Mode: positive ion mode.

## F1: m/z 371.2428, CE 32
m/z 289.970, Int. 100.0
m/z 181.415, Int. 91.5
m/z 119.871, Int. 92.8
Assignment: The ion is C20H35O6+. A better scan would help confirm this. Retention 8.8 min.

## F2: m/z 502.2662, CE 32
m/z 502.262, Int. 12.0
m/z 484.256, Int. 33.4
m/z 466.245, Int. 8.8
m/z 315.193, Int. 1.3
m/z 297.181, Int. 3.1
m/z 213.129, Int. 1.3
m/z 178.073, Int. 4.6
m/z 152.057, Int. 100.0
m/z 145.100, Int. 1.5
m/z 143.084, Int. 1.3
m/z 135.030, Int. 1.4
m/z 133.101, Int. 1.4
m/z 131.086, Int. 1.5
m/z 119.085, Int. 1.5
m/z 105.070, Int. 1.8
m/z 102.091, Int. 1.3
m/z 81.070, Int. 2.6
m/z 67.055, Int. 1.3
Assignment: C25H36N5O6+; most likely C25H35N5O6 as [M+H]+. No structure assigned. Retention 8.8 min.
Peak assignments: 152.057: C5H6N5O+; 178.073: C7H8N5O+; 466.245: C25H32N5O4+ loss of 2 H2O; 484.256: C25H34N5O5+ loss of H2O; 502.262: C25H36N5O6+ precursor
Ranked candidates for C25H35N5O6 [M+H]+: O=C(CCCC=CCC1C(=O)CC(O)C1C=CC(O)CCCCCO)Nc1nc2[nH]cnc2c(=O)[nH]1 (in silico): 16%; none of these: 84%

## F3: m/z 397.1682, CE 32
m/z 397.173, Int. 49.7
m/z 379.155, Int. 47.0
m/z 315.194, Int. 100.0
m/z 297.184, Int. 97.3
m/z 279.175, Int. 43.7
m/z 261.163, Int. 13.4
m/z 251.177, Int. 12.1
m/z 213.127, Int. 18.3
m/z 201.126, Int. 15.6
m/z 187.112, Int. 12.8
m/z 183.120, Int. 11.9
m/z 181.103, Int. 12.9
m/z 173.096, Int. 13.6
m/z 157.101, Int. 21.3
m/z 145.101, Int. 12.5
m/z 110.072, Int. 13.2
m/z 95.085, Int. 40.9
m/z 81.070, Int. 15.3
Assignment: Low-mass fragments fit 157.101 C12H13+, 145.101 C11H13+, 95.085 C7H11+, 81.070 C6H9+. No confident formula. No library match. Retention 8.8 min.

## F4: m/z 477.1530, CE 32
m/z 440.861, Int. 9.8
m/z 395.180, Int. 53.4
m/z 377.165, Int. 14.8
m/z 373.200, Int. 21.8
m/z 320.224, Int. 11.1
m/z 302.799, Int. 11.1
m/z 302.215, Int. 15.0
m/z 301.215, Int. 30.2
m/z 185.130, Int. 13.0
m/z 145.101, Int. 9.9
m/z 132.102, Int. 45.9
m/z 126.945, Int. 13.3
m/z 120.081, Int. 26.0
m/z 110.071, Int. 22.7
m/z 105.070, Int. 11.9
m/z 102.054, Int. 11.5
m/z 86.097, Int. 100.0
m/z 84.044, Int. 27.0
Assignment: Low-mass fragments fit 145.101 C11H13+, 132.102 C6H14NO2+, 120.081 C8H10N+, 110.071 C5H8N3+, 105.070 C8H9+, 86.097 C5H12N+, 84.044 C4H6NO+. Commonly read as 120.081 (phenylalanine immonium), 110.071 (histidine immonium), 86.097 (leucine or isoleucine immonium), though other structures fit. Candidate ion formulas, none certain: C18H26N6NaO6S+, score 0.11. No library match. The spectrum may be mixed. Retention 8.8 min.

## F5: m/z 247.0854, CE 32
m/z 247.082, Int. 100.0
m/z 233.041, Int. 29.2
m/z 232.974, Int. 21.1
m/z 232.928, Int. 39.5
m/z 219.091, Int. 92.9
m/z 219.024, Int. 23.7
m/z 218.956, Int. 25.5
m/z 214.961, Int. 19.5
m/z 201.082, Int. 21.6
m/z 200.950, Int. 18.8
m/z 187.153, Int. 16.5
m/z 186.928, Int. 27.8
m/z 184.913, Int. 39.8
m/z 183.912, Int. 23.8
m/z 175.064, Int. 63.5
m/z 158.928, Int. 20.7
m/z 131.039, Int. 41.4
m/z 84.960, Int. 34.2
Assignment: Losses from the precursor: CO to 219.091. No confident formula. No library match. Retention 8.8 min.

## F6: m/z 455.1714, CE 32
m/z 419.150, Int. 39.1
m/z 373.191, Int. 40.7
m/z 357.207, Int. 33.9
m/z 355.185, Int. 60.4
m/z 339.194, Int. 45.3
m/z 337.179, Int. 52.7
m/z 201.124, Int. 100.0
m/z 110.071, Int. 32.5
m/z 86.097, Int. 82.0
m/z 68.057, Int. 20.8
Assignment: Losses from the precursor: 2 H2O to 419.150. Low-mass fragments fit 110.071 C5H8N3+, 86.097 C5H12N+. Commonly read as 110.071 (histidine immonium), 86.097 (leucine or isoleucine immonium), though other structures fit. No confident formula. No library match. Retention 8.8 min.

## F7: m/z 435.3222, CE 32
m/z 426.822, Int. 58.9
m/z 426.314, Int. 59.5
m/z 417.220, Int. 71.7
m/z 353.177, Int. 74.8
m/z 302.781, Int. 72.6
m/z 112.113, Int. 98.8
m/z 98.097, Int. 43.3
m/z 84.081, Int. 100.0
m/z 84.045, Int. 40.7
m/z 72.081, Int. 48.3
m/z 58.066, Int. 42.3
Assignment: Best ion formula, uncertain: C25H43N2O4+. Retention 8.8 min.
Peak assignments: 58.066: C3H8N+; 72.081: C4H10N+; 84.045: C4H6NO+; 84.081: C5H10N+; 98.097: C6H12N+; 112.113: C7H14N+

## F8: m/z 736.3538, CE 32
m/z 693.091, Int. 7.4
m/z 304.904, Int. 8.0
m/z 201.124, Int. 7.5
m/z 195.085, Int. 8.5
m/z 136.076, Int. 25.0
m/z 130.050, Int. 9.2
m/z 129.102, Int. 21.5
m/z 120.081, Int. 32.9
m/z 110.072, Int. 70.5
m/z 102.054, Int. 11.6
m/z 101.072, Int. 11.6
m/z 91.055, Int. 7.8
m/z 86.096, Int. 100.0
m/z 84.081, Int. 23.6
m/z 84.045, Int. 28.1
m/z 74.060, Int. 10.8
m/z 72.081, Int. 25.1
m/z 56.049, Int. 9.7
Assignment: Low-mass fragments fit 136.076 C8H10NO+, 130.050 C5H8NO3+, 129.102 C6H13N2O+, 120.081 C8H10N+, 110.072 C5H8N3+, 86.096 C5H12N+, 84.081 C5H10N+, 84.045 C4H6NO+, 74.060 C3H8NO+, 72.081 C4H10N+, 56.049 C3H6N+. Commonly read as 136.076 (tyrosine immonium), 120.081 (phenylalanine immonium), 110.072 (histidine immonium), though other structures fit. No confident formula. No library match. The spectrum may be mixed. Retention 8.8 min.

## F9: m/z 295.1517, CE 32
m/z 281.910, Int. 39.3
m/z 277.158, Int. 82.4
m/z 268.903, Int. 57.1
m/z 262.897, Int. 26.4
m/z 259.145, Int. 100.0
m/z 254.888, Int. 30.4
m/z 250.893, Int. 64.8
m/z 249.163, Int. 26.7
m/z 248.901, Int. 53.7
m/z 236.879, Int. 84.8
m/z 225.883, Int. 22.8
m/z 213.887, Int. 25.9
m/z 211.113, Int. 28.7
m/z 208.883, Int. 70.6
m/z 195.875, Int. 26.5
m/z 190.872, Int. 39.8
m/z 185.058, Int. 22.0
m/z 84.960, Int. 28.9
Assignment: Likely inorganic or metal-containing ion. A better scan would help confirm this. The spectrum may be mixed. Retention 8.8 min.

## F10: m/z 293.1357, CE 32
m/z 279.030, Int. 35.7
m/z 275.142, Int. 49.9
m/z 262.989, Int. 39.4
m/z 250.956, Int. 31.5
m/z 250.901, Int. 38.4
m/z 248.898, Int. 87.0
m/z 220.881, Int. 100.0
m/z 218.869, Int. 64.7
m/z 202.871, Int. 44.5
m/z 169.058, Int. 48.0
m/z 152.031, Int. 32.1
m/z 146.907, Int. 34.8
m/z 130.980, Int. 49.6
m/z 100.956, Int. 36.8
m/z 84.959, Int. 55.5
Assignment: Likely inorganic or metal-containing ion. A better scan would help confirm this. Retention 8.8 min.

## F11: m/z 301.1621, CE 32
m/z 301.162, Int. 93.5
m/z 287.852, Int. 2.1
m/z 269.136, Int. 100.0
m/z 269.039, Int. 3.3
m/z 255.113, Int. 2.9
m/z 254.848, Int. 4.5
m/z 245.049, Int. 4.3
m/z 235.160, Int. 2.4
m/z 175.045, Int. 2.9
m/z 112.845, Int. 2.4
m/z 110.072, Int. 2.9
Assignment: Losses from the precursor: CH4O to 269.136. Candidate ion formulas, none certain: C19H25OS+, score 0.19. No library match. Retention 8.9 min.

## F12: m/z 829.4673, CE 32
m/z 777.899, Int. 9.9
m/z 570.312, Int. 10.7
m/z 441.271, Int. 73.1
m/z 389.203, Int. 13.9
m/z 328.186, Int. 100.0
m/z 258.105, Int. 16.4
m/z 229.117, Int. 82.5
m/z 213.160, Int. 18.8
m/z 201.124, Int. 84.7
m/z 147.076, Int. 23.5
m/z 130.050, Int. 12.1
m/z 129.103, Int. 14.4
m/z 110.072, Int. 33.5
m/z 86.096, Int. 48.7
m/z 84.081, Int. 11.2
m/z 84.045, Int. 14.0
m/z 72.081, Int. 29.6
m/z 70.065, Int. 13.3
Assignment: Low-mass fragments fit 147.076 C5H11N2O3+, 130.050 C5H8NO3+, 110.072 C5H8N3+, 86.096 C5H12N+, 84.081 C5H10N+, 84.045 C4H6NO+, 72.081 C4H10N+, 70.065 C4H8N+. Commonly read as 110.072 (histidine immonium), 86.096 (leucine or isoleucine immonium), though other structures fit. No confident formula. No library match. Retention 8.9 min.

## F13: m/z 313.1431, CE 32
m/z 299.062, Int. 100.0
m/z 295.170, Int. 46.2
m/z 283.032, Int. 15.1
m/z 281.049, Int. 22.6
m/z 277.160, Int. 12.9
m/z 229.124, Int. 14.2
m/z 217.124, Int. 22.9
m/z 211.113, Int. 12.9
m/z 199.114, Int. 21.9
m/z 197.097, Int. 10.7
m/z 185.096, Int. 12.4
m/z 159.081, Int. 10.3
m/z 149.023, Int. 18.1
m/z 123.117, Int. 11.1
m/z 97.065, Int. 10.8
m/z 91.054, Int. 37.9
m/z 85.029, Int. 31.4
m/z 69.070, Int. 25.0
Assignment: Low-mass fragments fit 123.117 C9H15+, 97.065 C6H9O+, 91.054 C7H7+, 85.029 C4H5O2+, 69.070 C5H9+. Commonly read as 91.054 (benzyl or tropylium), though other structures fit. No confident formula. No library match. The spectrum may be mixed. Retention 8.9 min.

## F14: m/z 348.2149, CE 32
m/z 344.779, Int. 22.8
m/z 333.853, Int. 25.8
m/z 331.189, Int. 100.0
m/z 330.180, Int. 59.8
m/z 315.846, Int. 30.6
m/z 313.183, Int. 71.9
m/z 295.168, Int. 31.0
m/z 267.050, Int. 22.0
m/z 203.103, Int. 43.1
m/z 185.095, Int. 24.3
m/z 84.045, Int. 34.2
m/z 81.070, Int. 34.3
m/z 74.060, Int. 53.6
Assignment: Losses from the precursor: NH3 to 331.189. Low-mass fragments fit 84.045 C4H6NO+, 81.070 C6H9+, 74.060 C3H8NO+. Commonly read as 84.045 (glutamate or glutamine fragment), though other structures fit. No confident formula. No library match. Retention 8.9 min.

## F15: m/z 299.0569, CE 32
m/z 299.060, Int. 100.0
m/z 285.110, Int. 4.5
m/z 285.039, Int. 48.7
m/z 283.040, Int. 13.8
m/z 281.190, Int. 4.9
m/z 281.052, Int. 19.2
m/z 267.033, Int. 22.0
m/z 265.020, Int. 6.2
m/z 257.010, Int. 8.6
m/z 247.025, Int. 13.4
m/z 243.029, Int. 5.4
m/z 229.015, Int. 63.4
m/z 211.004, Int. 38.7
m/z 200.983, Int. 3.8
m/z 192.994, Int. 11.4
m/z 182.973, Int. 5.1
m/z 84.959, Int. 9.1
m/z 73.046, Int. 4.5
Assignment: Losses from the precursor: C3H6 to 257.010. No confident formula. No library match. Retention 8.9 min.

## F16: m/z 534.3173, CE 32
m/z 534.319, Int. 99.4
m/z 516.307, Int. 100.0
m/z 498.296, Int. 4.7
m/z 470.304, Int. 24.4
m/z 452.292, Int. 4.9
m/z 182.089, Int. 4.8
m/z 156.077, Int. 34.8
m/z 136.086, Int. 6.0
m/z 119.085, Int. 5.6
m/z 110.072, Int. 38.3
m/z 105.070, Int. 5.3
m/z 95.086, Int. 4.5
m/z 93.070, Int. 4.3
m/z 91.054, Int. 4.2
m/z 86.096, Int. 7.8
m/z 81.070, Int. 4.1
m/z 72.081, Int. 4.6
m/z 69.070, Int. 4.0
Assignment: Losses from the precursor: H2O to 516.307. Low-mass fragments fit 156.077 C6H10N3O2+, 119.085 C9H11+, 110.072 C5H8N3+, 105.070 C8H9+, 86.096 C5H12N+. Commonly read as 110.072 (histidine immonium), though other structures fit. No confident formula. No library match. Retention 8.9 min.

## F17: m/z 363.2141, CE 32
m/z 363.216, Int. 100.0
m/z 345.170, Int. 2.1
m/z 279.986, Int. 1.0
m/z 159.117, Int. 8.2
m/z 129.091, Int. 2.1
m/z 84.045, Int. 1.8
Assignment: Low-mass fragments fit 159.117 C12H15+, 129.091 C7H13O2+, 84.045 C4H6NO+. Commonly read as 84.045 (glutamate or glutamine fragment), though other structures fit. No confident formula. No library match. Retention 8.9 min.

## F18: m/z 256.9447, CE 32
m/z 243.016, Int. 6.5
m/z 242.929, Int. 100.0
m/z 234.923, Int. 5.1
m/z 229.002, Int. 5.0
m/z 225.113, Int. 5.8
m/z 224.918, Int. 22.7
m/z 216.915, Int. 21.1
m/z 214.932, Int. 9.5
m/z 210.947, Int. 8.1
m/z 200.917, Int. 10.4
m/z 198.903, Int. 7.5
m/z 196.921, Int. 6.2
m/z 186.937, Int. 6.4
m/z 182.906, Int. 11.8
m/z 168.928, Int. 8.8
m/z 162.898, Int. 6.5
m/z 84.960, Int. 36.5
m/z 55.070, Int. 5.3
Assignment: Likely inorganic or metal-containing ion. The spectrum may be mixed. Retention 8.9 min.

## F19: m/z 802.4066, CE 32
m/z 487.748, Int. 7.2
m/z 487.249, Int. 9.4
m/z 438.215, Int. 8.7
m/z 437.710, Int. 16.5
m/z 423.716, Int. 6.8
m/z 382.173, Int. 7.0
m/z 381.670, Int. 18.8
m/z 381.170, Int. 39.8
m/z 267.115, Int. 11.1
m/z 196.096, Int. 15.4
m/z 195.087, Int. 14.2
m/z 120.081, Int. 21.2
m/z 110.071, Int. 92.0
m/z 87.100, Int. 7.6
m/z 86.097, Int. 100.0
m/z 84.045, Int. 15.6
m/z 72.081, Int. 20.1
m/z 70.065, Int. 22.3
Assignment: Low-mass fragments fit 120.081 C8H10N+, 110.071 C5H8N3+, 86.097 C5H12N+, 84.045 C4H6NO+, 72.081 C4H10N+, 70.065 C4H8N+. Commonly read as 120.081 (phenylalanine immonium), 110.071 (histidine immonium), 86.097 (leucine or isoleucine immonium), though other structures fit. No confident formula. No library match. Retention 8.9 min.

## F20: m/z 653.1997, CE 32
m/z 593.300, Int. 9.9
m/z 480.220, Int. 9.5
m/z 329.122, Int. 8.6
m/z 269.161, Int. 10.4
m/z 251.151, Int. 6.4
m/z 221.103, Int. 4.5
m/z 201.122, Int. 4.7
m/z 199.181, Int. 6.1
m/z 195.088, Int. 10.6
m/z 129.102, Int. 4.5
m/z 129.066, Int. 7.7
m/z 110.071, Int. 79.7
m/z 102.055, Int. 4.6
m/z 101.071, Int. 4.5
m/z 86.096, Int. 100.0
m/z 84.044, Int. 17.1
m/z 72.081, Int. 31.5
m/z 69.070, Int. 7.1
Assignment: Low-mass fragments fit 129.066 C5H9N2O2+, 110.071 C5H8N3+, 86.096 C5H12N+, 84.044 C4H6NO+, 72.081 C4H10N+, 69.070 C5H9+. Commonly read as 110.071 (histidine immonium), 86.096 (leucine or isoleucine immonium), 84.044 (glutamate or glutamine fragment), though other structures fit. Candidate ion formulas, none certain: C20H37N4O20+, score 0.17. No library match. The spectrum may be mixed. Retention 8.9 min.

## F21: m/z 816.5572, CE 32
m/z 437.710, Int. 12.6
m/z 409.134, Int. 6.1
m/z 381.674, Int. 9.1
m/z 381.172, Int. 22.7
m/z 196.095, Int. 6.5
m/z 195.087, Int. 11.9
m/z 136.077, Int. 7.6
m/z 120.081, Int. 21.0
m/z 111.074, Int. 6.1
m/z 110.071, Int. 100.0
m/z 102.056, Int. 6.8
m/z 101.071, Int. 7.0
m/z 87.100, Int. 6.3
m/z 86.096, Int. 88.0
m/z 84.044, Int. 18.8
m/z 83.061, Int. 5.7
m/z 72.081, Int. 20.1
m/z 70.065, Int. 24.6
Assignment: Low-mass fragments fit 120.081 C8H10N+, 110.071 C5H8N3+, 102.056 C4H8NO2+, 101.071 C4H9N2O+, 86.096 C5H12N+, 84.044 C4H6NO+, 83.061 C4H7N2+, 72.081 C4H10N+, 70.065 C4H8N+. Commonly read as 120.081 (phenylalanine immonium), 110.071 (histidine immonium), 86.096 (leucine or isoleucine immonium), though other structures fit. No confident formula. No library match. The spectrum may be mixed. Retention 8.9 min.

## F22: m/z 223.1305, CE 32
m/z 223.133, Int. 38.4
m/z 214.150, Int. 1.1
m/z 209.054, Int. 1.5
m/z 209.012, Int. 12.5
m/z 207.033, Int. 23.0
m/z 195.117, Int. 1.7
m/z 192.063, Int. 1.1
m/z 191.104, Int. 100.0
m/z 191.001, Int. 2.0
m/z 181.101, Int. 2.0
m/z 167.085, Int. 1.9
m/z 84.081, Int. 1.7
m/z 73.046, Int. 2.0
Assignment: C11H20NaO3+; most likely C11H20O3 as [M+Na]+. No structure assigned. The spectrum may be mixed. Retention 9.0 min.
Peak assignments: 191.104: C10H16NaO2+ loss of CH4O; 223.133: C11H20NaO3+ precursor

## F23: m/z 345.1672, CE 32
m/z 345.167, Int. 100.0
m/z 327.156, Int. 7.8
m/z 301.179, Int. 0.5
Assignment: Best ion formula, uncertain: C16H21N6O3+. Retention 9.0 min.
Peak assignments: 327.156: C16H19N6O2+ loss of H2O; 345.167: C16H21N6O3+ precursor

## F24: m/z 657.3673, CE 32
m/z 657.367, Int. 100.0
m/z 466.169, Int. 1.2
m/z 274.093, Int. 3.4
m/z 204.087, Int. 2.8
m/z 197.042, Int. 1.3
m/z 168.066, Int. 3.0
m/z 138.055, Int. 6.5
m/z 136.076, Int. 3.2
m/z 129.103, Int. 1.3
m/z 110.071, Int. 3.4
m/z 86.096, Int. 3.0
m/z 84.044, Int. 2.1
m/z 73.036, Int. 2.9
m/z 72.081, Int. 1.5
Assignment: Low-mass fragments fit 168.066 C8H10NO3+, 136.076 C8H10NO+, 129.103 C6H13N2O+, 110.071 C5H8N3+, 86.096 C5H12N+, 84.044 C4H6NO+, 72.081 C4H10N+. Commonly read as 136.076 (tyrosine immonium), 110.071 (histidine immonium), 86.096 (leucine or isoleucine immonium), though other structures fit. No confident formula. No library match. Retention 9.0 min.

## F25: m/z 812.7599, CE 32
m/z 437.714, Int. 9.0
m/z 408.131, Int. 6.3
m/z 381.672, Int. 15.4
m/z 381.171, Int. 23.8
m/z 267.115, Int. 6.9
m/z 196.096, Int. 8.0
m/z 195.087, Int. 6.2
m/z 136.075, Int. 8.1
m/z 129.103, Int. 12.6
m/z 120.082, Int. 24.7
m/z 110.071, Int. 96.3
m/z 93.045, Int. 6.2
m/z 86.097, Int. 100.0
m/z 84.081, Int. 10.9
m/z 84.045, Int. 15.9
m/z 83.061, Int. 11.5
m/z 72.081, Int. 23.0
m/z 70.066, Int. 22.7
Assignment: Low-mass fragments fit 110.071 C5H8N3+, 93.045 C5H5N2+, 86.097 C5H12N+, 84.081 C5H10N+, 84.045 C4H6NO+, 83.061 C4H7N2+, 72.081 C4H10N+, 70.066 C4H8N+. Commonly read as 110.071 (histidine immonium), 86.097 (leucine or isoleucine immonium), 84.045 (glutamate or glutamine fragment), though other structures fit. No confident formula. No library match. The spectrum may be mixed. Retention 9.0 min.

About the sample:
Acquired on: Thermo Q Exactive HF-X Orbitrap
Study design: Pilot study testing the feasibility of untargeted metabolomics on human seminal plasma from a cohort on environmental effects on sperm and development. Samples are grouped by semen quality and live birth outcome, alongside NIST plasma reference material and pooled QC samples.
Run type: pooled QC
Run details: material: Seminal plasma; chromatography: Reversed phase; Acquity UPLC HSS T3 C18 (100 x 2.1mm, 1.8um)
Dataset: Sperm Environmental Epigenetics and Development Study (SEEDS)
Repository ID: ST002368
